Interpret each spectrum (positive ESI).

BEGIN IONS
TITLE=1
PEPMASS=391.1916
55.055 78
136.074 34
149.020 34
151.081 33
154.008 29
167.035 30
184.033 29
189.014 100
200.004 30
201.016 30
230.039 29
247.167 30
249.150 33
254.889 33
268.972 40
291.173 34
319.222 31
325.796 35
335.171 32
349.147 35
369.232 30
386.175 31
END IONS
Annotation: The ion is C23H28NaO4+. Another ion of the same compound would help confirm this. Retention time: 9.4 min.

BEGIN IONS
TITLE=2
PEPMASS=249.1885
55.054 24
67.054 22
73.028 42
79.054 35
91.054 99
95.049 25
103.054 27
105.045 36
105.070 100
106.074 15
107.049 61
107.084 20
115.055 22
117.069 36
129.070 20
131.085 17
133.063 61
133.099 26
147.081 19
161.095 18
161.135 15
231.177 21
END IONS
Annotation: A weak lead: FA 14:4 ethyl ester, C16H24O2, [M+H]+. Estimated probability 0.54. Retention time: 9.4 min.
Peaks: 55.054 C4H7+; 67.054 C5H7+; 73.028 C3H5O2+; 79.054 C6H7+; 91.054 C7H7+; 95.049 C6H7O+; 103.054 C8H7+; 105.070 C8H9+; 107.049 C7H7O+; 107.084 C8H11+; 115.055 C9H7+; 117.069 C9H9+; 129.070 C10H9+; 131.085 C10H11+; 161.095 C11H13O+

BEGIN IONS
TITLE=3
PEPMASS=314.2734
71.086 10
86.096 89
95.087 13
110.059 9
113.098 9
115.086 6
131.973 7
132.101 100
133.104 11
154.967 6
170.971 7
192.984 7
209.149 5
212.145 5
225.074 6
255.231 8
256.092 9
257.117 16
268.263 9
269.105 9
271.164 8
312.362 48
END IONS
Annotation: C18H36NO3+; most likely C18H35NO3 as [M+H]+. No structure assigned. Class: Carboxylic acids and derivatives. Estimated probability 0.81. Retention time: 9.4 min.
Peaks: 71.086 C5H11+; 86.096 C5H12N+; 110.059 C6H8NO+; 132.101 C6H14NO2+; 255.231 C16H31O2+; 268.263 C17H34NO+

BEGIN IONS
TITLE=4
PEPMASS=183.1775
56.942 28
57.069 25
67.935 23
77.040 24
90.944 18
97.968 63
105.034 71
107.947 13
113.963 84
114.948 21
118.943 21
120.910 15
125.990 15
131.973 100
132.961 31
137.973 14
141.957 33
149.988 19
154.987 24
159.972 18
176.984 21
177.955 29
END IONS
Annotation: No annotation. Retention time: 9.4 min.

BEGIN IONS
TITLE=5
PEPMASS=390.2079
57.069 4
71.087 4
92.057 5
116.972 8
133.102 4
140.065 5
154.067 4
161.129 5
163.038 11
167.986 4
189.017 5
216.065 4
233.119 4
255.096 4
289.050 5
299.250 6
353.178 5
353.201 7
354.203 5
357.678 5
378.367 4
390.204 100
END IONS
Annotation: Tentative composition C23H29NNaO3+. Another ion of the same compound would help confirm this. Retention time: 9.5 min.

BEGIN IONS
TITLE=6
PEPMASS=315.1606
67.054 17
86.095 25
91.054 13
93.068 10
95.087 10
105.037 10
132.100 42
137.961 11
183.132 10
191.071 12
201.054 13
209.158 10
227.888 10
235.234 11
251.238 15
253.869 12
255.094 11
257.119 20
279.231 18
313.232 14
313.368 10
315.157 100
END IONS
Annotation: By mass alone: 91.054 C7H7+, 67.054 C5H7+. Possible markers: 91.054 (benzyl or tropylium). Retention time: 9.5 min.

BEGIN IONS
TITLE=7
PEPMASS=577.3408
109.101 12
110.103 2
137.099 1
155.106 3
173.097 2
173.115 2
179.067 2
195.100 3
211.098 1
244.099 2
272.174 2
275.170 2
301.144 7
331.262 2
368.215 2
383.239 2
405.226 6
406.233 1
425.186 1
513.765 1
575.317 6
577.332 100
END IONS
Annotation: Tentative composition C30H50NaO9+. Retention time: 9.5 min.
Peaks: 109.101 C8H13+; 155.106 C9H15O2+; 179.067 C8H12NaO3+; 272.174 C16H25NaO2+•; 301.144 C18H21O4+; 383.239 C19H36NaO6+; 577.332 precursor

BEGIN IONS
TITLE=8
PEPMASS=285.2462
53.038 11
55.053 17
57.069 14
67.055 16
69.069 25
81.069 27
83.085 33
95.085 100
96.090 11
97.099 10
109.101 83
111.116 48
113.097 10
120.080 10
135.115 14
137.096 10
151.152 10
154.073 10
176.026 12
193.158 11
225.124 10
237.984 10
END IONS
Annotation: Tentative composition C17H33O3+. Estimated probability 0.82. Retention time: 9.6 min.
Peaks: 53.038 C4H5+; 57.069 C4H9+; 67.055 C5H7+; 69.069 C5H9+; 81.069 C6H9+; 83.085 C6H11+; 95.085 C7H11+; 109.101 C8H13+; 111.116 C8H15+; 137.096 C9H13O+

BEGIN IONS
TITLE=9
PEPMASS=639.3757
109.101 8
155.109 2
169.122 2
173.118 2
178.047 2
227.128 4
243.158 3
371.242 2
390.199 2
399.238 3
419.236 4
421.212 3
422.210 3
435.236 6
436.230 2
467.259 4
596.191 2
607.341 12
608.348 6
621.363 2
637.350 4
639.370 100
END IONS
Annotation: Precursor loses CH4O to 607.341. By mass alone: 109.101 C8H13+. Retention time: 9.6 min.

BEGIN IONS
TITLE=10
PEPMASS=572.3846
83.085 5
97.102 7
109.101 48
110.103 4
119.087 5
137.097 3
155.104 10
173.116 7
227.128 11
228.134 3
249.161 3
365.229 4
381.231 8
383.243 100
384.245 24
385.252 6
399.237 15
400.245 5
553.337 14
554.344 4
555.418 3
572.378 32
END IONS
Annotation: Tentative composition C30H54NO9+. Retention time: 9.6 min.
Peaks: 83.085 C6H11+; 97.102 C7H13+; 109.101 C8H13+; 173.116 C9H17O3+; 227.128 C12H19O4+; 365.229 C21H33O5+; 383.243 C21H35O6+; 399.237 C21H35O7+; 572.378 precursor

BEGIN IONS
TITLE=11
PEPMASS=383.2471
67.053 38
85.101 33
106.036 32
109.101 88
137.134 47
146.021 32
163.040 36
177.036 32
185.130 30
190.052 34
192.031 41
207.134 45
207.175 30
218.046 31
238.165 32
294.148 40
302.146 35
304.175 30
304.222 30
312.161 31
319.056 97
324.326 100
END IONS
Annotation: Tentative composition C21H35O6+. May be an in-source fragment. Retention time: 9.6 min.

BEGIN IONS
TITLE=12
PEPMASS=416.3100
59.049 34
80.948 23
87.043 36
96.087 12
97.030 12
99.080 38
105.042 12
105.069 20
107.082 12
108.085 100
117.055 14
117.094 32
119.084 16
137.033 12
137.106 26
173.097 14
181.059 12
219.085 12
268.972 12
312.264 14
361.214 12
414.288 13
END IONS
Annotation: By mass alone: 117.055 C5H9O3+, 105.069 C8H9+, 59.049 C3H7O+. Retention time: 9.6 min.

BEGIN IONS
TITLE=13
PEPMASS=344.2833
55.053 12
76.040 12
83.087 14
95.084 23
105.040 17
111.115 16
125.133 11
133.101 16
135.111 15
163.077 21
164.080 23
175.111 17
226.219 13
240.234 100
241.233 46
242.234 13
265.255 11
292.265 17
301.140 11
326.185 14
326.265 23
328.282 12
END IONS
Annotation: The ion is C19H38NO4+. A better scan would help confirm this. Retention time: 9.6 min.

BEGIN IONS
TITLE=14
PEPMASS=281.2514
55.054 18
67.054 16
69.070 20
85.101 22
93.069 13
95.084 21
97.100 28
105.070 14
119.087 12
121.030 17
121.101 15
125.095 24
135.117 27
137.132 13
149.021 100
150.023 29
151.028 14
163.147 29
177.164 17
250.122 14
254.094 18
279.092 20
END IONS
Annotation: Tentative composition C18H33O2+. Estimated probability 0.57. Retention time: 9.7 min.
Peaks: 55.054 C4H7+; 67.054 C5H7+; 69.070 C5H9+; 85.101 C6H13+; 93.069 C7H9+; 95.084 C7H11+; 97.100 C7H13+; 105.070 C8H9+; 121.101 C9H13+; 125.095 C8H13O+; 135.117 C10H15+; 137.132 C10H17+; 163.147 C12H19+; 177.164 C13H21+

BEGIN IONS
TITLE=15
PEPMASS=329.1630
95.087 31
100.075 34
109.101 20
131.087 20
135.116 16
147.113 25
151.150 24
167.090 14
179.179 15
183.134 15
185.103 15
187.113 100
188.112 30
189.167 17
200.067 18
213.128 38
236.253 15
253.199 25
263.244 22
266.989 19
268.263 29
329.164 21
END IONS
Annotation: By mass alone: 135.116 C10H15+, 109.101 C8H13+. Retention time: 9.7 min.

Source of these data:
Mass spectrometer: Xevo G2 Q-Tof
Run type: medium control
Dataset: Stachybotrys at
